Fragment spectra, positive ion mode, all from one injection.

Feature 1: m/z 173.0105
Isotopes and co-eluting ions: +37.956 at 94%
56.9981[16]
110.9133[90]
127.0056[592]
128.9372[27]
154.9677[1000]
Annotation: Reads as inorganic or metal-containing ion. (p = 0.65). tR 11.7 min. CE 35.

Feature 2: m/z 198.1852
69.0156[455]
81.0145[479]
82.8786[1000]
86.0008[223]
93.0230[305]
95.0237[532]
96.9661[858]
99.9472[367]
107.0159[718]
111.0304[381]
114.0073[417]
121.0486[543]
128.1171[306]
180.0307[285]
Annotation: Ion formula probably C12H24NO+. Much of the strong signal is not assigned to this ion. tR 9.1 min. CE 35.

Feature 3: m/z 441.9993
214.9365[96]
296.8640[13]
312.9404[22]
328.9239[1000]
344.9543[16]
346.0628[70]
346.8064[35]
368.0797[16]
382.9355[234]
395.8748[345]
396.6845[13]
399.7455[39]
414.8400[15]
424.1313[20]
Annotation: Reads as inorganic or metal-containing ion. (p = 0.65). tR 10.1 min. CE 35.

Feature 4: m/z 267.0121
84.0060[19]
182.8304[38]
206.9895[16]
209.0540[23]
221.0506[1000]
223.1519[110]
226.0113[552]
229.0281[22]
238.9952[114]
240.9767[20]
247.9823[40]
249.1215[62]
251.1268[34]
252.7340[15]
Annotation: Reads as inorganic or metal-containing ion. This scan alone may not settle the call. (p = 0.78). tR 9.4 min. CE 35.

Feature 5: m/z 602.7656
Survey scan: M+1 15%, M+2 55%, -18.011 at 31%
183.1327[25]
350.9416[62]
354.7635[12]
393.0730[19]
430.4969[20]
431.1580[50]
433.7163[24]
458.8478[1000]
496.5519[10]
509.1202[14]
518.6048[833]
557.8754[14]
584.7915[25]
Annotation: Reads as inorganic or metal-containing ion. (p = 0.65). tR 11.6 min. CE 35.

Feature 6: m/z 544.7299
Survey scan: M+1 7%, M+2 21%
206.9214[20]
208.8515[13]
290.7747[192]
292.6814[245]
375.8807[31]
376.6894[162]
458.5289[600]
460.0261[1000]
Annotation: Reads as inorganic or metal-containing ion. (p = 0.65). tR 10.9 min. CE 35.

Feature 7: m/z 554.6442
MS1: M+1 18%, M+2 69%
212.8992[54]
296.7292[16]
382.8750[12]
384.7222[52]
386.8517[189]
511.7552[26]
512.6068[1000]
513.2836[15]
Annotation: Reads as inorganic or metal-containing ion. (p = 0.65). tR 11.0 min. CE 35.

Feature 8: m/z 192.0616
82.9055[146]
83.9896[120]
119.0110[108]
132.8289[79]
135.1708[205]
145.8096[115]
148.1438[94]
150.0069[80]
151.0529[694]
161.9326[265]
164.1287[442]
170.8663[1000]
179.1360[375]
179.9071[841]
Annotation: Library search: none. No confident formula. tR 9.7 min. CE 35.

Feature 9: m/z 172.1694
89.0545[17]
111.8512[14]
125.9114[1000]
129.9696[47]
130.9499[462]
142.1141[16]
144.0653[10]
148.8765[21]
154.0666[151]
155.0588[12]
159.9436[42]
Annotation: Ion formula probably C10H22NO+. Much of the strong signal is not assigned to this ion. tR 10.4 min. CE 35.

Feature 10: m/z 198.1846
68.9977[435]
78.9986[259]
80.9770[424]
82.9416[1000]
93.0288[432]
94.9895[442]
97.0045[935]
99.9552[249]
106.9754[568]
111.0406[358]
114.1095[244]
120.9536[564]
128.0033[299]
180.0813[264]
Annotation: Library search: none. No confident formula. tR 8.5 min. CE 35.

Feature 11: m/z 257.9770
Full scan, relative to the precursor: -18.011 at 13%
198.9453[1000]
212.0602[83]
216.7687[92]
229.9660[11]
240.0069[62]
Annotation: Reads as inorganic or metal-containing ion. (p = 0.65). tR 9.8 min. CE 35.

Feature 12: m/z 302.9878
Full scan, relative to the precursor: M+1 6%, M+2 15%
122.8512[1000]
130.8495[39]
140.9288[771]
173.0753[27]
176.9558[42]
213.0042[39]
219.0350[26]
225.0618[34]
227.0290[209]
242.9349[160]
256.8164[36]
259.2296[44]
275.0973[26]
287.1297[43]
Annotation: Reads as inorganic or metal-containing ion. (p = 0.65). tR 11.7 min. CE 35.

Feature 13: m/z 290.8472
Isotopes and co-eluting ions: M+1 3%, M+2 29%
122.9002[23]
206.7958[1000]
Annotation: Reads as inorganic or metal-containing ion. This scan alone may not settle the call. (p = 0.78). tR 11.3 min. CE 35.

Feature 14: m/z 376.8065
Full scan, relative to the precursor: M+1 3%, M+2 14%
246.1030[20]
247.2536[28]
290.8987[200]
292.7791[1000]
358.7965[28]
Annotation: Reads as inorganic or metal-containing ion. (p = 0.65). tR 11.5 min. CE 35.

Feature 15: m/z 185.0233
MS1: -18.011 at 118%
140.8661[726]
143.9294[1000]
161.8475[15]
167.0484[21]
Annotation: Reads as inorganic or metal-containing ion. (p = 0.65). tR 10.3 min. CE 35.

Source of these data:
Listed for the study as a whole: Petroselinum crispum, blank sample
Acquired on: LTQ-FT (Thermo Fisher Scientific)
This injection: treatment: greenhouse grown, 15N labeled; cultivar: Paramount; organism: Petroselinum crispum; tissue: shoot
Project: LC-MS analysis of parsley
Repository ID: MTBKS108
